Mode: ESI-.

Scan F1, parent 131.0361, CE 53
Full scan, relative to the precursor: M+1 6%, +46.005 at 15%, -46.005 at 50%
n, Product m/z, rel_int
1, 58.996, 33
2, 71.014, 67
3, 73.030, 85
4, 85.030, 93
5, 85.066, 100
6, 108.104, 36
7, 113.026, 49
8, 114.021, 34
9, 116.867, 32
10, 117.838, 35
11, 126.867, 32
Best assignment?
Best ion formula, uncertain: C6H3N4-. This spectrum alone may not be enough to confirm it. Some main peaks are unassigned, so the spectrum may be mixed. Eluted at 604 s.

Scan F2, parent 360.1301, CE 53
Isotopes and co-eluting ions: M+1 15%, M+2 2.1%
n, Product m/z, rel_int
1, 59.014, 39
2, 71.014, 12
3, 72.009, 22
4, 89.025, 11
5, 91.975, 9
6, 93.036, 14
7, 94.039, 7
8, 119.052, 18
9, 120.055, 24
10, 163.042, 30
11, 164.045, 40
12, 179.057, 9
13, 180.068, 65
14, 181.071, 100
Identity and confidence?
Losses from the precursor: C6H12O6 to 180.068. No confident formula. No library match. Eluted at 604 s.

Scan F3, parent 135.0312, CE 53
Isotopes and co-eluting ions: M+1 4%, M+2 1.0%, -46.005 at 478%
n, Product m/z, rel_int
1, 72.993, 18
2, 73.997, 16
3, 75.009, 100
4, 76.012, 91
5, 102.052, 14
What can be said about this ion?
Peaks explained: 75.009 C2H3O3-, 72.993 C2HO3-. Best ion formula, uncertain: C4H7O5-. Some main peaks are unassigned, so the spectrum may be mixed. Eluted at 616 s.

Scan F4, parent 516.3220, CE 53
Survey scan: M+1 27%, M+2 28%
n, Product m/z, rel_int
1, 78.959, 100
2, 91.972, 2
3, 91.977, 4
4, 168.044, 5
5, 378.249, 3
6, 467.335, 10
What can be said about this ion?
Ranked ion formulas (unconfirmed): C24H52ClNO6P- (score 0.15, explains 53%). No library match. Eluted at 565 s.

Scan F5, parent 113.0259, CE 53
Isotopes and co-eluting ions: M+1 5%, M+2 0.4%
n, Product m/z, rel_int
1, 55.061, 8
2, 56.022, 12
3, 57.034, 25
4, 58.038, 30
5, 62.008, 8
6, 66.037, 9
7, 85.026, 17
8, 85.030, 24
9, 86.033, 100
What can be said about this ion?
No confident formula. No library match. Eluted at 610 s.

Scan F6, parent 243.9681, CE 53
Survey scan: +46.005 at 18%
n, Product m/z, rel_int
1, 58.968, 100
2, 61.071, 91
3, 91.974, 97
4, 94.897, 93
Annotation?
Reads as inorganic or metal-containing ion. (p = 0.65). Eluted at 636 s.

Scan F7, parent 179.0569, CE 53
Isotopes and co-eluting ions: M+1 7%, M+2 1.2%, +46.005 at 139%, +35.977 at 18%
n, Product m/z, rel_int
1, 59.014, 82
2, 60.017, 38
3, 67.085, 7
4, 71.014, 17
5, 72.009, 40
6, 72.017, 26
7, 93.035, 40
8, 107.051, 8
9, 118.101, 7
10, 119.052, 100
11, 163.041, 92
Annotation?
Best ion formula, uncertain: C7H7N4O2-. This scan alone may not settle the call. Some main peaks are unassigned, so the spectrum may be mixed. Eluted at 610 s.

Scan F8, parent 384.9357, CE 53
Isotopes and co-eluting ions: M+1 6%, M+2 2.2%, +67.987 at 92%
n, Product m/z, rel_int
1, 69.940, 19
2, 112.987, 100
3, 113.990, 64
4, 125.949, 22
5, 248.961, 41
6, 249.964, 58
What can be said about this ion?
Reads as inorganic or metal-containing ion. (p = 0.80). Eluted at 691 s.

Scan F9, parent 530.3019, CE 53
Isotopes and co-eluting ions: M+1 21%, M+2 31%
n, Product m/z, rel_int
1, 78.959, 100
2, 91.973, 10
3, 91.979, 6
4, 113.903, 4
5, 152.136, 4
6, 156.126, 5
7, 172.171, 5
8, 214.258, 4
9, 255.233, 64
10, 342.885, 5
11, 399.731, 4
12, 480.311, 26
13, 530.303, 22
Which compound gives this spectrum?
Probably LPC 16:0, C24H50NO7P, as [M+Cl]-. (p = 0.79). Eluted at 574 s.

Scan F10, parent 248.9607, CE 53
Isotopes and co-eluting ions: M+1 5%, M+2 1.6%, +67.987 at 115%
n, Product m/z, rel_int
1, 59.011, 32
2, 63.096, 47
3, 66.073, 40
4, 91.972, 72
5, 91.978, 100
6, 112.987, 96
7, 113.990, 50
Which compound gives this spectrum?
Reads as inorganic or metal-containing ion. (p = 0.80). Eluted at 692 s.

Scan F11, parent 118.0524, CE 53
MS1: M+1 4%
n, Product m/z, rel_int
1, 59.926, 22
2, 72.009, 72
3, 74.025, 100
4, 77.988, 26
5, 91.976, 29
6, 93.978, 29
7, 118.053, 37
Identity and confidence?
No confident formula. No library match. Eluted at 666 s.

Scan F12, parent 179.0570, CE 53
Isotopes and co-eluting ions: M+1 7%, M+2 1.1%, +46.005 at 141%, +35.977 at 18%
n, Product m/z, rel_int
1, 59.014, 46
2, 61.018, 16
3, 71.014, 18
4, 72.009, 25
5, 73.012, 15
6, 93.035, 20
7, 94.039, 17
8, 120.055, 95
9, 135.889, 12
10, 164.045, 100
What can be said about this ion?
Best ion formula, uncertain: C7H7N4O2-. This scan alone may not settle the call. Some main peaks are unassigned, so the spectrum may be mixed. Eluted at 607 s.

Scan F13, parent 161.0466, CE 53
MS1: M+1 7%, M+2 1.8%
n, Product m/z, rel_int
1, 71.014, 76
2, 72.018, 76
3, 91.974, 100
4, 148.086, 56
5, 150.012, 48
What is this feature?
Best ion formula, uncertain: C7H5N4O-. This ion alone may not settle the call. Some main peaks are unassigned, so the spectrum may be mixed. Eluted at 607 s.

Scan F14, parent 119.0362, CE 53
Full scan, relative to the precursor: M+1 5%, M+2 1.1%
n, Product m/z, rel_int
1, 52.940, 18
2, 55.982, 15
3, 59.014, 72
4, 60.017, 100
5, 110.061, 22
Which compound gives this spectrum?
Best ion formula, uncertain: C5H3N4-. Some main peaks are unassigned, so the spectrum may be mixed. Eluted at 610 s.

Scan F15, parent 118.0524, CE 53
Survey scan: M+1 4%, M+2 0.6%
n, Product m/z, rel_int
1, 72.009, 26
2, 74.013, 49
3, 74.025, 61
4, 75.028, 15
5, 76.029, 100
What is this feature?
No confident formula. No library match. Eluted at 679 s.

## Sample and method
Source: Rattus norvegicus
MS platform: Thermo Q Exactive Orbitrap
Treatment: fluoxetine
Dose: 15 mg/kg/day
Material: serum
Health: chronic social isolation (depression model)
Time: 3 weeks treatment
Run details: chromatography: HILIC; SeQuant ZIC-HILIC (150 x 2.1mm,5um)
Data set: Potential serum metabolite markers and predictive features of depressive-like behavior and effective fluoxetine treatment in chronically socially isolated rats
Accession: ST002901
